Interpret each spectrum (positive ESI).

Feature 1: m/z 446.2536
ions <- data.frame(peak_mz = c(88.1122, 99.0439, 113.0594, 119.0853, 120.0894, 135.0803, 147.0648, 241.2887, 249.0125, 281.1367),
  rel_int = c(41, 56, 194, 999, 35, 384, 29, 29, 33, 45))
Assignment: Ion C25H36NO6+, likely [M+NH4]+ of C25H32O6; structure open. (p = 0.86). RT 1.1 min. Collision energy 30.
Ranked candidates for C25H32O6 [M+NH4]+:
Cc1ccc(C2OC(C(O)CO)C3OC(c4ccc(C)c(C)c4)OC(C)C3O2)cc1C 0.13
Cc1ccc(C2OC3COC(c4ccc(C(C)C)cc4)OC3C(C(O)CO)O2)cc1C 0.09
Cc1ccc(C2OCC3OC(c4ccc(C(C)C)cc4)OC(C(O)CO)C3O2)cc1C 0.05
not listed 0.73

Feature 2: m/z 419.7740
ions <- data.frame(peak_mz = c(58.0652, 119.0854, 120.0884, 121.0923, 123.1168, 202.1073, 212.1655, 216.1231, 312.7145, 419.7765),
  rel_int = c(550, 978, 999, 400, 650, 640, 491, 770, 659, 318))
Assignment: Reads as multiply charged ion. Another ion of the same compound would help confirm this. (p = 0.90). RT 1.2 min. Collision energy 30.

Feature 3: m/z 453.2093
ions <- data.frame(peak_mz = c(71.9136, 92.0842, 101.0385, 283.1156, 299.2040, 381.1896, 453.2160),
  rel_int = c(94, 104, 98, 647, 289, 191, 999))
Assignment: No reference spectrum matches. No formula scored well. Fragments with one fitting formula: 101.0385 C8H5+. The spectrum may be mixed. RT 1.1 min. Collision energy 30.

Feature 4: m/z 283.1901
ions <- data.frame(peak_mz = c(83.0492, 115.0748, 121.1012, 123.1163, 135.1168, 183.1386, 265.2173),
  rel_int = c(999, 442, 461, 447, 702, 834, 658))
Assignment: Tentative composition C16H27O4+. (p = 0.59) The spectrum may be mixed. RT 1.1 min. Collision energy 30.
Ranked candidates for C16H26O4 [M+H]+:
3-butanoyl-5-hexyl-4-methoxy-5-methylfuran-2-one, CCCCCCC1(C)OC(=O)C(C(=O)CCC)=C1OC 0.22
not listed 0.78

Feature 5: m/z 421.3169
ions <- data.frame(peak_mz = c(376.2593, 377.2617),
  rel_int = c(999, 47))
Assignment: Tentative composition C23H41N4O3+. A better scan would help confirm this. (p = 0.81). RT 1.1 min. Collision energy 30.

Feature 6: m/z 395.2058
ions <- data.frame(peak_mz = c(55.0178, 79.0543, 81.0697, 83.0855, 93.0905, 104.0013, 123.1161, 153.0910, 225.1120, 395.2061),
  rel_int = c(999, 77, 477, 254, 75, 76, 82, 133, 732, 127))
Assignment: Tentative composition C21H31O7+. (p = 0.85). RT 1.2 min. Collision energy 30.

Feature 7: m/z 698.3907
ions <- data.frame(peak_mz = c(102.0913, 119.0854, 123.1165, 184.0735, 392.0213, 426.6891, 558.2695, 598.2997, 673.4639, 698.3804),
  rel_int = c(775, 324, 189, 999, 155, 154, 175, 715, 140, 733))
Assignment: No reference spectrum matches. No formula scored well. Fragments with one fitting formula: 123.1165 C9H15+, 119.0854 C9H11+, 102.0913 C5H12NO+. RT 1.1 min. Collision energy 30.

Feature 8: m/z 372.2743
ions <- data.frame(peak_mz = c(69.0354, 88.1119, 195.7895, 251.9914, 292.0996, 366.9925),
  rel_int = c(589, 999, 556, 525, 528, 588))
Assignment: Tentative composition C20H38NO5+. Much of the strong signal is not assigned to this ion. RT 1.2 min. Collision energy 30.

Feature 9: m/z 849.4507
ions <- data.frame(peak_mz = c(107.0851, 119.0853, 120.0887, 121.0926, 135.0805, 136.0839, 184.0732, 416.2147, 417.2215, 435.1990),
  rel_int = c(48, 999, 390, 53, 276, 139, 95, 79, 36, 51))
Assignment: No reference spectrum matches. No formula scored well. Fragments with one fitting formula: 135.0805 C9H11O+, 119.0853 C9H11+. RT 1.1 min. Collision energy 30.

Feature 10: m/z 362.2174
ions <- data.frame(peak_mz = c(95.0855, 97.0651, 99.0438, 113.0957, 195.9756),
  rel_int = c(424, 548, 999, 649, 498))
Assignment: Ion formula C17H32NO7+; adduct and structure open. A better scan would help confirm this. (p = 0.95). RT 1.1 min. Collision energy 30.
Ranked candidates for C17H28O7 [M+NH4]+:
[6-oxo-6-(2-prop-2-enoyloxyethoxy)hexyl] 6-hydroxyhexanoate, C=CC(=O)OCCOC(=O)CCCCCOC(=O)CCCCCO 0.10
C=CC(=O)OCCCOC(C1COC(C)(C)O1)C1COC(C)(C)O1 0.04
not listed 0.86

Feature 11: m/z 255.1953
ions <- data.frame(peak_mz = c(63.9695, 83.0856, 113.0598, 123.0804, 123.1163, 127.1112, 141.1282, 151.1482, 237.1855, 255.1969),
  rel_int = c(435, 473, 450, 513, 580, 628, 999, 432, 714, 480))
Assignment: Ion formula C15H27O3+; adduct and structure open. (p = 0.96). RT 1.1 min. Collision energy 30.

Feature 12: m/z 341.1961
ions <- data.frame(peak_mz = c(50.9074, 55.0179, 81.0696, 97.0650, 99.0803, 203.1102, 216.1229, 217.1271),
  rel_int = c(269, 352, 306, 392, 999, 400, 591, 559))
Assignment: Tentative composition C18H29O6+. A better scan would help confirm this. (p = 0.79). RT 1.2 min. Collision energy 30.
Ranked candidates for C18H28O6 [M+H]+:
C=CC(=O)OCC1(CC)COC(C(C)(CC)COC(=O)C=C)OC1 0.30
C=CC(=O)OCCC1(CC)COC(C(C)(C)COC(=O)C=C)OC1 0.03
not listed 0.67

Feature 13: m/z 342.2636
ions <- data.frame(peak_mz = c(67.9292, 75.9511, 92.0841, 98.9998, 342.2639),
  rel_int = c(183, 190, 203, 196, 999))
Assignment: Tentative composition C19H36NO4+. A better scan would help confirm this. The spectrum may be mixed. RT 1.2 min. Collision energy 30.

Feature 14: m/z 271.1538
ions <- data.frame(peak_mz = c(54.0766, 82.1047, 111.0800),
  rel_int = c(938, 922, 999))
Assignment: Tentative composition C14H23O5+. Another ion of the same compound would help confirm this. RT 1.1 min. Collision energy 30.

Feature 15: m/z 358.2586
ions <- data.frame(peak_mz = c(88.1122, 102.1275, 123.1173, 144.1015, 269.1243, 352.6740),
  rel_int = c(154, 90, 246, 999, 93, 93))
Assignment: Tentative composition C19H36NO5+. (p = 0.66) The spectrum may be mixed. RT 1.1 min. Collision energy 30.

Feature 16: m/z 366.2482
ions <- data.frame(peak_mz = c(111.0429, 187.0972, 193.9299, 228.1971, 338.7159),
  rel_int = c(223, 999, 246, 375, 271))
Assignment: Tentative composition C17H36NO7+. A better scan would help confirm this. RT 1.1 min. Collision energy 30.

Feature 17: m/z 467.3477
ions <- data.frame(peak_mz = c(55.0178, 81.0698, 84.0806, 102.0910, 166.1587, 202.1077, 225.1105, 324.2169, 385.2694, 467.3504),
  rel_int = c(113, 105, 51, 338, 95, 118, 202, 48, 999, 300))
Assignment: Tentative composition C26H47N2O5+. Another ion of the same compound would help confirm this. (p = 0.68). RT 1.1 min. Collision energy 30.

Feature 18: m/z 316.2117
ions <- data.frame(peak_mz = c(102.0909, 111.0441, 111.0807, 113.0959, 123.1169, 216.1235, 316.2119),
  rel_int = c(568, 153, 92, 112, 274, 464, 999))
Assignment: [M+H]+ of C16H29NO5; best candidate, uncertain: COC(=O)CCC(=O)OCCN1C(C)(C)CC(O)CC1(C)C. (p = 0.60). RT 1.2 min. Collision energy 30.
Ranked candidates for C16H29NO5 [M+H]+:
COC(=O)CCC(=O)OCCN1C(C)(C)CC(O)CC1(C)C 0.60
C=C(CC(=O)OC)OOCCN1C(C)(C)CC(O)CC1(C)C 0.07
not listed 0.33

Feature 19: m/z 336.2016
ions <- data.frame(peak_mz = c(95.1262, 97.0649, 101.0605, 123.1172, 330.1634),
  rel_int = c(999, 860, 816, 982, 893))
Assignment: Tentative composition C15H30NO7+. A better scan would help confirm this. (p = 0.75). RT 1.1 min. Collision energy 30.

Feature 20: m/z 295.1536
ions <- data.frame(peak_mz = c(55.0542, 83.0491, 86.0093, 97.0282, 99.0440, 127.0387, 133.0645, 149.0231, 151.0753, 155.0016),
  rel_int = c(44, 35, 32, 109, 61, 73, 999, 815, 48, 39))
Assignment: Tentative composition C16H23O5+. (p = 0.62) The spectrum may be mixed. RT 1.1 min. Collision energy 30.

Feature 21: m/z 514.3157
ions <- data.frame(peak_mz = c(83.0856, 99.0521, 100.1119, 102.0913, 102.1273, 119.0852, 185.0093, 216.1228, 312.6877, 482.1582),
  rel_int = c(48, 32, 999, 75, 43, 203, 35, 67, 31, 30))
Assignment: Tentative composition C30H44NO6+. (p = 0.81). RT 1.2 min. Collision energy 30.

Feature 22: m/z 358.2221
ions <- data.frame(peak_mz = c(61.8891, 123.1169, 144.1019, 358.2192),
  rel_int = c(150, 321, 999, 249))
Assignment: Tentative composition C18H32NO6+. (p = 0.54). RT 1.2 min. Collision energy 30.

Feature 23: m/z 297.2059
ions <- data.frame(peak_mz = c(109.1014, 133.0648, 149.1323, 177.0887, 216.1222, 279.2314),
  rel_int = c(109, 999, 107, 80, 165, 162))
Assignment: Tentative composition C17H29O4+. Another ion of the same compound would help confirm this. (p = 0.73) The spectrum may be mixed. RT 1.1 min. Collision energy 30.

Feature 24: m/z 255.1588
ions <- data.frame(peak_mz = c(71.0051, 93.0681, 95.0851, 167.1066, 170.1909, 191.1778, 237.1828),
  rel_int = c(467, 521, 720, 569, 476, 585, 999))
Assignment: Tentative composition C14H23O4+. A better scan would help confirm this. Much of the strong signal is not assigned to this ion. The spectrum may be mixed. RT 1.2 min. Collision energy 30.

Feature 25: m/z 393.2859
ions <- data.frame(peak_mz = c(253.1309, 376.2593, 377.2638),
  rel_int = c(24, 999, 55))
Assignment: Tentative composition C21H37N4O3+. (p = 0.68). RT 1.2 min. Collision energy 30.

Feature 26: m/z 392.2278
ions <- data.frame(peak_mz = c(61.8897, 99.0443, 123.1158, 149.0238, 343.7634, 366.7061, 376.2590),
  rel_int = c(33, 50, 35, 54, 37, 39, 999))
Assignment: Tentative composition C18H34NO8+. A better scan would help confirm this. Much of the strong signal is not assigned to this ion. RT 1.1 min. Collision energy 30.

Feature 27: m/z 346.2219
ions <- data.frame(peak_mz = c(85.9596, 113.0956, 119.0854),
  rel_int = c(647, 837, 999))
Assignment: Tentative composition C17H32NO6+. A better scan would help confirm this. (p = 0.75). RT 1.2 min. Collision energy 30.

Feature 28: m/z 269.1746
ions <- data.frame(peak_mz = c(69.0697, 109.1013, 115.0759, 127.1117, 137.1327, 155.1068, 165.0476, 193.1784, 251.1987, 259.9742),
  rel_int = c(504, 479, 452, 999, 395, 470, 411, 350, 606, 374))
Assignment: Tentative composition C15H25O4+. (p = 0.75) The spectrum may be mixed. RT 1.1 min. Collision energy 30.

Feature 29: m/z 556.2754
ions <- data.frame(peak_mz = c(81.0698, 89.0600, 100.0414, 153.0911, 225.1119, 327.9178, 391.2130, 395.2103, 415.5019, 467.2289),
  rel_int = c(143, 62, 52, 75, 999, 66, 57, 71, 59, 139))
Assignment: Ion C27H42NO11+, likely [M+NH4]+ of C27H38O11; structure open. Class: Carboxylic acids and derivatives. (p = 0.84). RT 1.2 min. Collision energy 30.
Ranked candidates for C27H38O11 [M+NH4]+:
C=CC(=O)OCC(CC)(COCCC(=O)OCC(CC)(COC(=O)C=C)COC(=O)C=C)COC(=O)C=C 0.46
C=CC(=O)OCCC(=O)OCC(CC)(COCC(CC)(COC(=O)C=C)COC(=O)C=C)COC(=O)C=C (in silico) 0.04
not listed 0.50

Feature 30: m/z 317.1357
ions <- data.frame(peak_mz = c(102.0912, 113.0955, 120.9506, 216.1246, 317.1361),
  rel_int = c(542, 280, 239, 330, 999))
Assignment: Tentative composition C16H22NaO5+. Another ion of the same compound would help confirm this. RT 1.1 min. Collision energy 30.

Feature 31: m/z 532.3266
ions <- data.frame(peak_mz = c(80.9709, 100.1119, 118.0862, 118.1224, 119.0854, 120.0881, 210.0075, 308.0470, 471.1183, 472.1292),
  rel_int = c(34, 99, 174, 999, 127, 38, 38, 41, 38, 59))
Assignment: Tentative composition C30H46NO7+. Another ion of the same compound would help confirm this. (p = 0.68). RT 1.1 min. Collision energy 30.

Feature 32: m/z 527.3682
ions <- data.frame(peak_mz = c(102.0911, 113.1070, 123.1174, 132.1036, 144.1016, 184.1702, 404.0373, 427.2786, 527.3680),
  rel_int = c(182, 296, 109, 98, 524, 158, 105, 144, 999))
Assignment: Tentative composition C28H51N2O7+. (p = 0.78). RT 1.1 min. Collision energy 30.

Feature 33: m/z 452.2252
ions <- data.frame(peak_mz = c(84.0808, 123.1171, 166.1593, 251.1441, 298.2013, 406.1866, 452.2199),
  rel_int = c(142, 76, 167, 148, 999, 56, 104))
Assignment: Ion C21H35NNaO8+, likely [M+Na]+ of C21H35NO8; structure open. A better scan would help confirm this. (p = 0.73). RT 1.1 min. Collision energy 30.
Ranked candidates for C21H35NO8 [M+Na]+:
COC(=O)CCC(=O)OCCN1C(C)(C)CC(OC(=O)CCC(=O)OC)CC1(C)C 0.37
not listed 0.63

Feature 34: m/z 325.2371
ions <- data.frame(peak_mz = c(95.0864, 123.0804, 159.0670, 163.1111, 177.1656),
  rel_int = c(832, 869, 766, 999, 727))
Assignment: Ion formula C19H33O4+; adduct and structure open. A better scan would help confirm this. (p = 0.96). RT 1.1 min. Collision energy 30.

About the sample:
Organism: Caenorhabditis elegans
Mass spectrometer: Thermo Orbitrap ID-X Tribrid
Sample metadata: method: positive mode lipidomics, C18; time: day 1 adult; material: whole worms (day 1 adults); genotype: osm-8(dr170) mutant; medium: NGM plates with OP50, 51 mM NaCl; chromatography: Reversed phase; Thermo Accucore Vanquish C18+ UHPLC (100 x 2.1mm, 1.5um)
Dataset: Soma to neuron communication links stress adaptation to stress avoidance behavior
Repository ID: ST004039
